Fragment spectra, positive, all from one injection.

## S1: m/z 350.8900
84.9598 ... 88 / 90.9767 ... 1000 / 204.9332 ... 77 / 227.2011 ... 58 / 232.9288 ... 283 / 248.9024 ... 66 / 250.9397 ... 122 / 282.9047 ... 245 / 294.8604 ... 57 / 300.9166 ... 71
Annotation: Reads as inorganic or metal-containing ion. Confidence 0.80. tR 725 s.

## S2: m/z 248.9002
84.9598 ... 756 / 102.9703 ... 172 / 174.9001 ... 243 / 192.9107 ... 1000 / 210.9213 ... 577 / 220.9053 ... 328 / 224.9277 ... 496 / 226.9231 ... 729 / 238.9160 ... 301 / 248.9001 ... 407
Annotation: Reads as inorganic or metal-containing ion. Confidence 0.80. tR 726 s.

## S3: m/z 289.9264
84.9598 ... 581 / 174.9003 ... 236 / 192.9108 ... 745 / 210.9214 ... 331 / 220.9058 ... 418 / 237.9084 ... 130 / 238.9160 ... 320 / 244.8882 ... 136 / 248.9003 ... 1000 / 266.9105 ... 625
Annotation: Reads as inorganic or metal-containing ion. Confidence 0.80. tR 726 s.

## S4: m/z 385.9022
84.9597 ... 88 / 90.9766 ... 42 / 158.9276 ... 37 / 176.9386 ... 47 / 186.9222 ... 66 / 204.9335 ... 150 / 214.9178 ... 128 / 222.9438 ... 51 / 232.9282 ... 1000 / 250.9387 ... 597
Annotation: Reads as inorganic or metal-containing ion. Confidence 0.80. tR 727 s.

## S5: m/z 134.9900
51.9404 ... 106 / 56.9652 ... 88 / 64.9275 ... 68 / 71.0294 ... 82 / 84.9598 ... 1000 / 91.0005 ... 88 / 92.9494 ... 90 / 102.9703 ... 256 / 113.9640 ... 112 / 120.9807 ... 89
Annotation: Reads as inorganic or metal-containing ion. Confidence 0.80. tR 728 s.

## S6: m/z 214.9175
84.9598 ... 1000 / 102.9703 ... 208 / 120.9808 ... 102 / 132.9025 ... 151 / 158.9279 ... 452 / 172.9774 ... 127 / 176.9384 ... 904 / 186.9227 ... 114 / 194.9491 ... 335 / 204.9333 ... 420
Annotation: Reads as inorganic or metal-containing ion. Confidence 0.80. tR 728 s.

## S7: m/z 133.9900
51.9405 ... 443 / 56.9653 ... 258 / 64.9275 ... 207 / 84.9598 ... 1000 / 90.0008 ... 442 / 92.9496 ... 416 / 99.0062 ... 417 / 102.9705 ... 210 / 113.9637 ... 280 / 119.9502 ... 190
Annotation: Reads as inorganic or metal-containing ion. Confidence 0.80. tR 728 s.

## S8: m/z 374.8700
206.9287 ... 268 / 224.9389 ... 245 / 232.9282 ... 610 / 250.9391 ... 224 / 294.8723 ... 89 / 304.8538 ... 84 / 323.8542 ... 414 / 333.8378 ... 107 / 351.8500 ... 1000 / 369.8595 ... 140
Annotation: Reads as inorganic or metal-containing ion. Confidence 0.65. tR 729 s.

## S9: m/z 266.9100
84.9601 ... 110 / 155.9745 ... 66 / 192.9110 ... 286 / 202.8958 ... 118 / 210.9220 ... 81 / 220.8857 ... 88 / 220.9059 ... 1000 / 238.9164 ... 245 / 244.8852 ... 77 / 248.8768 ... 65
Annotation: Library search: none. Formula: undetermined. Neutral losses: CO to 238.9164, CH2O2 to 220.9059, C2H2O3 to 192.9110. tR 729 s.

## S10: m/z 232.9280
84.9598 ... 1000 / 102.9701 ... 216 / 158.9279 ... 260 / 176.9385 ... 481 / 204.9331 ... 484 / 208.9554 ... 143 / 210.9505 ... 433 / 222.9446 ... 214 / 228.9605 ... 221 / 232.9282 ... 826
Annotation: Reads as inorganic or metal-containing ion. Confidence 0.80. tR 729 s.

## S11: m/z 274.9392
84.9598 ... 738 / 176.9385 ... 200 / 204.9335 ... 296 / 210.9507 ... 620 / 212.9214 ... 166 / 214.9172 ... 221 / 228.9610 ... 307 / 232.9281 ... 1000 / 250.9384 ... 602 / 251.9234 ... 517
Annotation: Reads as inorganic or metal-containing ion. Confidence 0.80. tR 730 s.

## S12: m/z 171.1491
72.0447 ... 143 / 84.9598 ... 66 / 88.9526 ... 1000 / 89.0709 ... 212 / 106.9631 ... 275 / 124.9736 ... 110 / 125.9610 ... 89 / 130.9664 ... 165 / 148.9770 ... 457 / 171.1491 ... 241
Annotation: Ion formula probably C9H19N2O+. Much of the strong signal is not assigned to this ion. tR 730 s.

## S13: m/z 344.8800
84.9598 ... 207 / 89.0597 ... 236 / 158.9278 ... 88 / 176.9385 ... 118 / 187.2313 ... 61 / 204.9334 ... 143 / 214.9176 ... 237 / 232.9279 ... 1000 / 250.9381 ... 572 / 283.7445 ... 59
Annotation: Reads as inorganic or metal-containing ion. Confidence 0.80. tR 731 s.

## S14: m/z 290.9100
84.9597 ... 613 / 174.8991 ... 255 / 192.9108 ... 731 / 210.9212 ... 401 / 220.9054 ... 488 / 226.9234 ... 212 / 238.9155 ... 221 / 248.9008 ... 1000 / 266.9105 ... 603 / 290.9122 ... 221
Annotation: Reads as inorganic or metal-containing ion. Confidence 0.80. tR 732 s.

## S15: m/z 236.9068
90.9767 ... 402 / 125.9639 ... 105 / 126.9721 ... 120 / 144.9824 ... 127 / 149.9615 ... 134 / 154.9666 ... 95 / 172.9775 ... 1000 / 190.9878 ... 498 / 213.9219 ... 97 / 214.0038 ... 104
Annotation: Reads as inorganic or metal-containing ion. Confidence 0.80. tR 732 s.

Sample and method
Acquired on: Q Exactive
Preparation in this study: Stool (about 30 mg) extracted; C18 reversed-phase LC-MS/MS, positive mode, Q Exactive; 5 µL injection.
Material: standard mix
Run type: standard
Method: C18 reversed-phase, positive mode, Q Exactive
Study: SEED - Hyperbaric
Repository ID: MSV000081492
